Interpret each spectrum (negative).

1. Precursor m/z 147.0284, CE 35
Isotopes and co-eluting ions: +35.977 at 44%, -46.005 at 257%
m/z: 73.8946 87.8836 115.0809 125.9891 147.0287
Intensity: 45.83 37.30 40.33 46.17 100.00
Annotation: Best ion formula, uncertain: C5H7O5-. This scan alone may not settle the call. Much of the strong signal is not assigned to this ion. Retention 20.6 min.

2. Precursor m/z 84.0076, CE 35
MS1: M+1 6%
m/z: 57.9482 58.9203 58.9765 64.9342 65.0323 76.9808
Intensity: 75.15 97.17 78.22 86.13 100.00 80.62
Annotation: Likely inorganic or metal-containing ion. Retention 22.0 min.

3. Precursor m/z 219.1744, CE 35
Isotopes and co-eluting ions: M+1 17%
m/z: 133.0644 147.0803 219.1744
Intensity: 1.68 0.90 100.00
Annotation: Best ion formula, uncertain: C15H23O-. Retention 23.3 min.

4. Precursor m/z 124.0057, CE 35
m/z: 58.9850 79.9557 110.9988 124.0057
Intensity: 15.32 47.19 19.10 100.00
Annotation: Likely inorganic or metal-containing ion. This scan alone may not settle the call. Retention 24.3 min.

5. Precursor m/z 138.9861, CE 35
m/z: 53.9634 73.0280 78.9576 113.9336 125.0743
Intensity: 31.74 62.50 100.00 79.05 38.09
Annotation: Likely inorganic or metal-containing ion. The spectrum may be mixed. Retention 25.9 min.

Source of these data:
Sample origin: Mus musculus
Instrument: Thermo Q Exactive Orbitrap
Preparation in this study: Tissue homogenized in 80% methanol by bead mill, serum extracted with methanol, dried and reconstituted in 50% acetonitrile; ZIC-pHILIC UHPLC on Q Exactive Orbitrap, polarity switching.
Time: embryonic day 18
Genotype: Akita diabetic dam
Material: fetal brain
Treatment: 13C-glucose infusion of dam for 3 hours
Health: diabetic pregnancy (hyperglycemic)
Project: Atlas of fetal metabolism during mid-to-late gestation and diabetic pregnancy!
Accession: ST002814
